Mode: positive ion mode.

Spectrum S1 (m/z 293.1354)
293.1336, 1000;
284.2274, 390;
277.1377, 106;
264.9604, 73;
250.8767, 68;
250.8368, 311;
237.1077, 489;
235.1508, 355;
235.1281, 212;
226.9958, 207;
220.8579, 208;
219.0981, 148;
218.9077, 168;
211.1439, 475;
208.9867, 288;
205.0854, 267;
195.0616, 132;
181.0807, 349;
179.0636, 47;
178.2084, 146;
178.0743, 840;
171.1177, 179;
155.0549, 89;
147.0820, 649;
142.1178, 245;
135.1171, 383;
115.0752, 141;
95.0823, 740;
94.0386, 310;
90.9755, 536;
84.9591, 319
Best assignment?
Low-mass fragments fit 135.1171 C10H15+. Eluted at 13.2 min.

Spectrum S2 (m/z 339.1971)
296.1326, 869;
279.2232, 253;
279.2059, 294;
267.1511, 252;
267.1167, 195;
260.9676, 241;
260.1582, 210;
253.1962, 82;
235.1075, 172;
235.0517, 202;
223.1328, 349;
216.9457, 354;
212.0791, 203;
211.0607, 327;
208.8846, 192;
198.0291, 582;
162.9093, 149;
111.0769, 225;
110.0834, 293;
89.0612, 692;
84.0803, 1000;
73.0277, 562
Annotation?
Low-mass fragments fit 84.0803 C5H10N+, 73.0277 C3H5O2+. Eluted at 13.3 min.

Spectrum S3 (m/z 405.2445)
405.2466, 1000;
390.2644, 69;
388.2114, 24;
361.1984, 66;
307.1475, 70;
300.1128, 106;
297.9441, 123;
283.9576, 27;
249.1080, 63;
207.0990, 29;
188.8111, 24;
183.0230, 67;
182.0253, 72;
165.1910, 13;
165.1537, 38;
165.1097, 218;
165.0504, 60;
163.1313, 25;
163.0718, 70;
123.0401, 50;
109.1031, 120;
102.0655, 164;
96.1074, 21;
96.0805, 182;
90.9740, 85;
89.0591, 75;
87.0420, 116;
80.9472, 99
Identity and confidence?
Low-mass fragments fit 102.0655 C3H8N3O+, 96.0805 C6H10N+, 89.0591 C4H9O2+. Eluted at 13.3 min.

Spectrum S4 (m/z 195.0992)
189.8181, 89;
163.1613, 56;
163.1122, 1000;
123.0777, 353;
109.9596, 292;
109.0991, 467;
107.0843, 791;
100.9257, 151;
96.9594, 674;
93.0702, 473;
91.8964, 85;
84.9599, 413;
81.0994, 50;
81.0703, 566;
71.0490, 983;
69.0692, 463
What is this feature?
Losses from the precursor: C3H2O3 to 109.0991. Low-mass fragments fit 81.0703 C6H9+, 69.0692 C5H9+. Eluted at 13.3 min.

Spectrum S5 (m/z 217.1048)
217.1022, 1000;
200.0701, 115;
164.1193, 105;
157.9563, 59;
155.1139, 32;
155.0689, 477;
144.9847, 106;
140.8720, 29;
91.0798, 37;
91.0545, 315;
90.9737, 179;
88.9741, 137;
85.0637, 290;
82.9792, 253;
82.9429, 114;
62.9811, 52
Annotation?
Losses from the precursor: C5H8O4 to 85.0637. Low-mass fragments fit 91.0545 C7H7+. Eluted at 13.3 min.

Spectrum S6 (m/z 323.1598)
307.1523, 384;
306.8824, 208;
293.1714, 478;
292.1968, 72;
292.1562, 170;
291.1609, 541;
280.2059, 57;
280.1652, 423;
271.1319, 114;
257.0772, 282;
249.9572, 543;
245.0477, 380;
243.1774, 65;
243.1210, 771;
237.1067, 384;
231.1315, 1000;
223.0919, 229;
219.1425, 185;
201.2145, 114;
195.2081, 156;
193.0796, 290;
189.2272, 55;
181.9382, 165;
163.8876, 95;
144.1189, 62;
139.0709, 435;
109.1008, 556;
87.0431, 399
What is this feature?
Low-mass fragments fit 109.1008 C8H13+, 87.0431 C4H7O2+. Eluted at 13.4 min.

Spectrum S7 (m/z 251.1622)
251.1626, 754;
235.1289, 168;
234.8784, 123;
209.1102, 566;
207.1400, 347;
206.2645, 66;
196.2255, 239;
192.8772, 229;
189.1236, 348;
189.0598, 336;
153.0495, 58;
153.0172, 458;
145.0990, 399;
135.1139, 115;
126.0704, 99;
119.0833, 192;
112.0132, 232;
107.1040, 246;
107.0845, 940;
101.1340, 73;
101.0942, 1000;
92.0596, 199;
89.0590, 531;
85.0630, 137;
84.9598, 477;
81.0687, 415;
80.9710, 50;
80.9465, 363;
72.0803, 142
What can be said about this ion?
Tentative composition C13H24NaO3+. A better scan would help confirm this. Eluted at 13.4 min.

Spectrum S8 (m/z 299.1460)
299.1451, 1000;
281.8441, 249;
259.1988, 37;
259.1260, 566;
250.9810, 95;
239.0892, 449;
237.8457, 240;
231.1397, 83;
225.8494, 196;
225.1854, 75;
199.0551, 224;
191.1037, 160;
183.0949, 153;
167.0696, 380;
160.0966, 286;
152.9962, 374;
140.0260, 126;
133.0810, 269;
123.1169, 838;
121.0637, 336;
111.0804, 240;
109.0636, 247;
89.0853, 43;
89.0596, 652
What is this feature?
Low-mass fragments fit 123.1169 C9H15+, 89.0596 C4H9O2+. Eluted at 13.5 min.

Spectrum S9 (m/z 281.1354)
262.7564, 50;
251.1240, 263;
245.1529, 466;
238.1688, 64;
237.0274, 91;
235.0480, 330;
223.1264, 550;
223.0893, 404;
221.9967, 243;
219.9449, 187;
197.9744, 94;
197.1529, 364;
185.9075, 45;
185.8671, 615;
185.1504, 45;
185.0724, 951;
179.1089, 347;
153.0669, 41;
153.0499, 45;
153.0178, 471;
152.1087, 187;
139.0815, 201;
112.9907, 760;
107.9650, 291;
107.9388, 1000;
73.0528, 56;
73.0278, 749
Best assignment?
Losses from the precursor: CH2O to 251.1240. Low-mass fragments fit 73.0278 C3H5O2+. Eluted at 13.5 min.

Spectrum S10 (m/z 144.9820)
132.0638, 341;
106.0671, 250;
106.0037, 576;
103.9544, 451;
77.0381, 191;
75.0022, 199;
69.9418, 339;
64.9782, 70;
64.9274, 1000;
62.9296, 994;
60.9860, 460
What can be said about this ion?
Reads as inorganic or metal-containing ion. Eluted at 13.5 min.

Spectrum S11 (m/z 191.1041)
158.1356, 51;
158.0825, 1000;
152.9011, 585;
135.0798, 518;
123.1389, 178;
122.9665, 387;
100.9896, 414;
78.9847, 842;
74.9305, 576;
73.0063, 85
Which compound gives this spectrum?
Tentative composition C10H16NaO2+. A better scan would help confirm this. Much of the strong signal is not assigned to this ion. Eluted at 13.6 min.

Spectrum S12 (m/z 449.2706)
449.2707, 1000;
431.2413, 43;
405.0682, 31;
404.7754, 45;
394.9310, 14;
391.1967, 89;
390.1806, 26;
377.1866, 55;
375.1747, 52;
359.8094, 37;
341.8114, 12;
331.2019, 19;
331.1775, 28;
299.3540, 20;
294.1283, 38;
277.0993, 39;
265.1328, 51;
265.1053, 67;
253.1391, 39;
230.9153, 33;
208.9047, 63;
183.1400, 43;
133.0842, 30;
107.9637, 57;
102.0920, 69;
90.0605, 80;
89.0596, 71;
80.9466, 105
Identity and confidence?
Low-mass fragments fit 102.0920 C5H12NO+, 89.0596 C4H9O2+. Eluted at 13.6 min.

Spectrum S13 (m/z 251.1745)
233.0742, 146;
207.1348, 328;
157.9904, 169;
112.8503, 101;
109.1010, 250 (C8H13+);
105.0698, 586 (C8H9+);
98.9749, 366;
93.0686, 246;
89.0593, 399;
87.0965, 61;
87.0828, 72;
87.0438, 1000 (C4H7O2+);
83.1011, 65;
83.0855, 365 (C6H11+);
82.0987, 56;
82.0632, 466;
81.0290, 606;
69.0335, 201 (C4H5O+)
Identity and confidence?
Tentative composition C14H23N2O2+. Eluted at 13.7 min.

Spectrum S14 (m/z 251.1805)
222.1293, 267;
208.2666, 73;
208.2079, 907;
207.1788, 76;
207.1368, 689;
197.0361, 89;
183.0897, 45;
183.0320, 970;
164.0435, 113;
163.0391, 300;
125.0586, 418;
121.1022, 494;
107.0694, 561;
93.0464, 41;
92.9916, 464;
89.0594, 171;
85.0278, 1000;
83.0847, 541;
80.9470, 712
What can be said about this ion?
Low-mass fragments fit 89.0594 C4H9O2+, 83.0847 C6H11+. Eluted at 13.7 min.

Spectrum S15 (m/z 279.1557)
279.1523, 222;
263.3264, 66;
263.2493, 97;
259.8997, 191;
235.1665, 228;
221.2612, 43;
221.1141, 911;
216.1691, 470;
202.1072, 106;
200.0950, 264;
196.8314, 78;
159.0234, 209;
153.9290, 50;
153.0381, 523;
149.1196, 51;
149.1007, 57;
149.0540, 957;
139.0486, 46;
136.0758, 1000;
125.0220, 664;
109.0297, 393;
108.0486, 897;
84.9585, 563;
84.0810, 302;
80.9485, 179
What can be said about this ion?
Losses from the precursor: CO2 to 235.1665. Low-mass fragments fit 84.0810 C5H10N+. Eluted at 13.8 min.

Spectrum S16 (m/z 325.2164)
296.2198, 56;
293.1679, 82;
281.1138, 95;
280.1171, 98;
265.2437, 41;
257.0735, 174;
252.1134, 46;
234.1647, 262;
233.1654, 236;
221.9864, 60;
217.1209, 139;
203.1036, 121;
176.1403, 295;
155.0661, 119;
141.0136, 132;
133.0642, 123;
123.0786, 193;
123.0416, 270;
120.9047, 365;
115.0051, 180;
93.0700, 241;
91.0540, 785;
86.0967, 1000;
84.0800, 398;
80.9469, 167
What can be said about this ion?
Low-mass fragments fit 93.0700 C7H9+, 91.0540 C7H7+, 86.0967 C5H12N+, 84.0800 C5H10N+. Eluted at 13.8 min.

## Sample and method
Organism or sample type: Homo sapiens
MS platform: 6540 Q-TOF LC/MS
Run details: time: 16 h; material: MAIT cells (CD161+ TCR Va7.2+), intracellular extract; treatment: IL-12/IL-18 plus anti-CD3/CD28
Data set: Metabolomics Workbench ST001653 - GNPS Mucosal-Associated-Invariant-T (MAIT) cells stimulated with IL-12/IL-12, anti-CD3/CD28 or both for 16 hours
